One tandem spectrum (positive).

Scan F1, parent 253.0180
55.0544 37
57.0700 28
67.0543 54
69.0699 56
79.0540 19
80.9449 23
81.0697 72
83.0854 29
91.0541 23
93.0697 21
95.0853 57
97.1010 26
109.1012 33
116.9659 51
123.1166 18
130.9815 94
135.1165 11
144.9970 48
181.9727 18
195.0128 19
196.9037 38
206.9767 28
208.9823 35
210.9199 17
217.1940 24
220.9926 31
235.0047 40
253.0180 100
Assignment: Precursor loses CH4O to 220.9926, C2H6O to 206.9767. Small ions: 91.0541 C7H7+, 79.0540 C6H7+, 67.0543 C5H7+. No formula scored well. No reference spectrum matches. Observed at 21 s.

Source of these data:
Acquired on: Q Exactive
Run type: blank
Method: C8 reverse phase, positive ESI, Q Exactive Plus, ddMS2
Title: Mice GIMap Stomach Positive
